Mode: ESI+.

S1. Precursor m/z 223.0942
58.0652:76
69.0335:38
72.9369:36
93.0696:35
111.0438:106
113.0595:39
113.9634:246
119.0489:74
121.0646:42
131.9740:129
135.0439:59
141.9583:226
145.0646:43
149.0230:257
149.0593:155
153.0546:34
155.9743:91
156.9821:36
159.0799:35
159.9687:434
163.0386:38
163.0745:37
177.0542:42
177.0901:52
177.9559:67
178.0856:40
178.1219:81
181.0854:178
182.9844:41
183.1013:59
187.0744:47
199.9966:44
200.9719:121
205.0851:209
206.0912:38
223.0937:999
Ion formula probably C10H16NaO4+. This ion alone may not settle the call. RT 1.5 min.

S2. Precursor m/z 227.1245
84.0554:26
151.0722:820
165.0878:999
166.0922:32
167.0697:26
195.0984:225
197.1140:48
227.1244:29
Formula candidates: C10H20NaO4+, score 0.09. Mass differences fit CH4O to 195.0984. RT 1.4 min.

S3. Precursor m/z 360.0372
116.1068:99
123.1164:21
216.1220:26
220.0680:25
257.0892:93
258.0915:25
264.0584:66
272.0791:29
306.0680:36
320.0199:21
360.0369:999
Fragments with one fitting formula: 123.1164 C9H15+, 116.1068 C6H14NO+. RT 1.5 min.

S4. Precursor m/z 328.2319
57.0699:45 C4H9+
67.0542:51 C5H7+
69.0698:40 C5H9+
81.0699:47 C6H9+
83.0855:36
86.0962:60
87.0436:35
89.0595:999 C4H9O2+
95.0852:44 C7H11+
107.0704:37
109.1010:131 C8H13+
119.0854:47 C9H11+
133.0856:815 C6H13O3+
177.1115:248 C8H17O4+
187.1466:34
203.1069:54
208.8831:58
221.0114:267
223.1087:35
226.8932:175
236.8774:45
239.0226:202
239.1477:42 C10H23O6+ (C4H11NO lost)
246.1335:36
253.9977:58
254.8872:31
264.8722:301
265.0011:39
272.0805:40
282.8833:169
283.0119:372
283.0989:68
283.1745:856 C12H27O7+ (C2H7N lost)
284.1773:49
288.0081:111
301.0228:43
Ion formula probably C14H34NO7+. A better scan would help confirm this. RT 1.6 min.
Candidates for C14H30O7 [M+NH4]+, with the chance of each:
  CCOCCOCCOCCOCCOCCOCCO 0.18
  CCC(O)COCCOCCOCCOCCOCCO 0.04
  something else 0.78

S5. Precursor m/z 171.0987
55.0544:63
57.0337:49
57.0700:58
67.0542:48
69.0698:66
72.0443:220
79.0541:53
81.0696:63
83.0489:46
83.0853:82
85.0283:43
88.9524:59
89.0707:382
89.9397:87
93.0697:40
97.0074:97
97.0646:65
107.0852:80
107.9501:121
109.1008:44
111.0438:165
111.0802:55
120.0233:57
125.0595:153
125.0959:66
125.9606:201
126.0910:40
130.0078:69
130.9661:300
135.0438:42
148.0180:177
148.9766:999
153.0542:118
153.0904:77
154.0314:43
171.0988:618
Fragments with one fitting formula: 125.0595 C7H9O2+, 111.0438 C6H7O2+, 97.0646 C6H9O+, 57.0700 C4H9+. RT 1.5 min.

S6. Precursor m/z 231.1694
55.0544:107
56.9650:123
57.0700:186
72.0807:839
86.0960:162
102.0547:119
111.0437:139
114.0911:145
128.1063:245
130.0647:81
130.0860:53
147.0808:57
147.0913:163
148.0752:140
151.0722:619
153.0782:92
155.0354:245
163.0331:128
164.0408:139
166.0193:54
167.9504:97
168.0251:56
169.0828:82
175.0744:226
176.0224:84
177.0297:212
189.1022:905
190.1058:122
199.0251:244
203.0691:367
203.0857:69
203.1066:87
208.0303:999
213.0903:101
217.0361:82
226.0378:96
Ion formula C11H23N2O3+; adduct and structure open. Much of the strong signal is not assigned to this ion. RT 1.5 min.

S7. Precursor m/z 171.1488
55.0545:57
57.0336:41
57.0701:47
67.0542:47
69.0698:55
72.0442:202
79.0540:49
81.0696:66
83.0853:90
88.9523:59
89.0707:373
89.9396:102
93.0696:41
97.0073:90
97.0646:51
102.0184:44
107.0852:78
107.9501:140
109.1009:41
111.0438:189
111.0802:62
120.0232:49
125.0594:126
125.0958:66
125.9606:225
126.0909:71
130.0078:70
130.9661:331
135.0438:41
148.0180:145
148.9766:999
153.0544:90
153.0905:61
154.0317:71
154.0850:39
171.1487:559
Ion formula probably C9H19N2O+. Much of the strong signal is not assigned to this ion. RT 1.4 min.

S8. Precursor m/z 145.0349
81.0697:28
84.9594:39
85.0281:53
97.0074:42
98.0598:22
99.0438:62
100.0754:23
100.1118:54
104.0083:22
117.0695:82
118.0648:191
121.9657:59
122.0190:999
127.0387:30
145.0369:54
Fragments with one fitting formula: 99.0438 C5H7O2+, 85.0281 C4H5O2+. RT 1.4 min.

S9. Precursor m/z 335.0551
95.0599:34
118.0648:98 C8H8N+
130.0649:107 C9H8N+
148.0751:49 C9H10NO+
158.9735:115
172.0754:41 C11H10NO+
176.9839:80
177.1018:24
178.0414:93 C10H9ClN+
190.0861:84 C11H12NO2+
191.0365:27
220.0513:29
227.0138:29
229.9588:28
245.0239:106 C10H11Cl2N2O+ (C3H6O3 lost)
252.0303:77
257.0235:226 C11H11Cl2N2O+ (C2H6O3 lost)
257.0802:67
258.0069:32
269.0237:65 C12H11Cl2N2O+ (CH6O3 lost)
270.0417:674
271.0443:144
272.0800:37
281.0234:33
283.0116:30
285.0269:34
287.0341:645 C12H13Cl2N2O2+ (CH4O2 lost)
288.0524:856
289.0551:169
291.1806:59
293.0575:999 C12H17Cl2NO3+•
294.0608:243
299.0340:660 C13H13Cl2N2O2+ (2 H2O lost)
300.0368:52
311.0678:252
312.0712:79
Ion C13H17Cl2N2O4+, likely [M+H]+ of C13H16Cl2N2O4; structure open. Class: Benzene and substituted derivatives. RT 1.6 min.
Candidates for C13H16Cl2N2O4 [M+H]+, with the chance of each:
  CC(=O)Nc1ccc(C(O)C(CO)NC(=O)C(Cl)Cl)cc1 0.50
  something else 0.50

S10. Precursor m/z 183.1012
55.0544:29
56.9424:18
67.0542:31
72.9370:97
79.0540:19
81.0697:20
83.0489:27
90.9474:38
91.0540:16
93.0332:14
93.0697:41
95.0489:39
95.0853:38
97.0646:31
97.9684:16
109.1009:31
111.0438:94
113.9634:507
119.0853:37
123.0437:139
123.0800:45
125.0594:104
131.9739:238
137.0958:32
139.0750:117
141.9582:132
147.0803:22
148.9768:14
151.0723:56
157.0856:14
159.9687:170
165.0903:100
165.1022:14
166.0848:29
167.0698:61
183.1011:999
Ion C10H15O3+, likely [M+H]+ of C10H14O3; structure open. RT 1.5 min.

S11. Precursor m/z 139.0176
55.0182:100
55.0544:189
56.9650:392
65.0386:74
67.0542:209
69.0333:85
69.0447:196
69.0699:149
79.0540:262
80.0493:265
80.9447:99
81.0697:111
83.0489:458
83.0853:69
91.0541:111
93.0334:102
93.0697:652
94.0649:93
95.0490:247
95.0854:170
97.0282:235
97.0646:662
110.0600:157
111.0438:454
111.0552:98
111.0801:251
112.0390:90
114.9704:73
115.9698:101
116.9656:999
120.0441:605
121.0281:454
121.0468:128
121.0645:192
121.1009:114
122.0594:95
Fragments with one fitting formula: 65.0386 C5H5+, 55.0544 C4H7+. RT 1.5 min.

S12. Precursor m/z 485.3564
81.0700:20
84.0806:34
102.0911:999 C5H12NO+
123.1164:73 C9H15+
128.1066:59 C7H14NO+
184.1691:195 C11H22NO+ (piece *C1CC(C)(C)N(CCO)C(C)(C)C1)
202.1071:38
302.1950:81 C15H28NO5+ (piece *OC(=O)CCC(=O)OC1CC(C)(C)N(CCO)C(C)(C)C1)
385.2683:30
485.3578:562 precursor
Likely CC1(C)CC(OC(=O)CCC(=O)OC2CC(C)(C)N(CCO)C(C)(C)C2)CC(C)(C)N1CCO (C26H48N2O6, [M+H]+). Class: Piperidines. RT 1.4 min.
Candidates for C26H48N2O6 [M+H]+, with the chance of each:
  CC1(C)CC(OC(=O)CCC(=O)OC2CC(C)(C)N(CCO)C(C)(C)C2)CC(C)(C)N1CCO 0.72
  CCON1C(C)(C)CC(OC(=O)CCC(=O)OC2CC(C)(C)N(OCC)C(C)(C)C2)CC1(C)C 0.04
  something else 0.24

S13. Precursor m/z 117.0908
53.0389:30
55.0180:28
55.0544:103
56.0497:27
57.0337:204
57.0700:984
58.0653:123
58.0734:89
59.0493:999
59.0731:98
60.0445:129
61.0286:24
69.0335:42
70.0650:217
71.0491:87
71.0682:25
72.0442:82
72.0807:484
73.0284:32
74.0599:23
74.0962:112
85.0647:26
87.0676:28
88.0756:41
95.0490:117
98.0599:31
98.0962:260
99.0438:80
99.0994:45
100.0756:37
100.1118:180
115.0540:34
Possibly a dimer of the ion at 59.0493. Mass differences fit C2H4O2 to 57.0700. Fragments with one fitting formula: 72.0807 C4H10N+, 72.0442 C3H6NO+, 71.0491 C4H7O+, 70.0650 C4H8N+, 60.0445 C2H6NO+, 59.0493 C3H7O+, 58.0653 C3H8N+, 57.0700 C4H9+, 57.0337 C3H5O+, 55.0544 C4H7+. Often a marker: 70.0650 (proline immonium); isomers are possible. RT 1.6 min.

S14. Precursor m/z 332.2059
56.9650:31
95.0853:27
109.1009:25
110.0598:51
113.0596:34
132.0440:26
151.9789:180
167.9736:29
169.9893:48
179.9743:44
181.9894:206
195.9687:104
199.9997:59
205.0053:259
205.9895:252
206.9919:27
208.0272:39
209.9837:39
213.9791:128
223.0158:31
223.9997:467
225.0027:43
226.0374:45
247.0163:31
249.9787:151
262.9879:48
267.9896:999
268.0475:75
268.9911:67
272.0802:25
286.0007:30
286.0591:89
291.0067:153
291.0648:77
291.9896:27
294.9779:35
Ion formula probably C16H30NO6+. A better scan would help confirm this. Much of the strong signal is not assigned to this ion. RT 1.4 min.

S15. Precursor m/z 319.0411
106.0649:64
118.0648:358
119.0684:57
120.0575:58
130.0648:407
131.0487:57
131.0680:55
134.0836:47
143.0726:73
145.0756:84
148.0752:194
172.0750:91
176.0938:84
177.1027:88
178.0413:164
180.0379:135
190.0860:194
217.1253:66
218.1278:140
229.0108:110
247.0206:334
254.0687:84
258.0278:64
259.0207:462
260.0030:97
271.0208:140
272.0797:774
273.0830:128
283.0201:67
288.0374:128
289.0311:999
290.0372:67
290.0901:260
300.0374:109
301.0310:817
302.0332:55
Reads as metal adduct ion. RT 1.5 min.

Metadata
Organism: Alternaria
Mass spectrometer: Q Exactive
Study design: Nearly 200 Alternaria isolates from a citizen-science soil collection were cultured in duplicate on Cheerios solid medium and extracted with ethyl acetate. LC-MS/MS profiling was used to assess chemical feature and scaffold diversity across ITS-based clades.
Material: fungal culture extract
Method: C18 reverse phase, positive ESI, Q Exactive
Time: 3 weeks
Extract: ethyl acetate
Title: Chemical and Genetic Fungal Diversity
Tags: LCMS, ALTERNARIA
MassIVE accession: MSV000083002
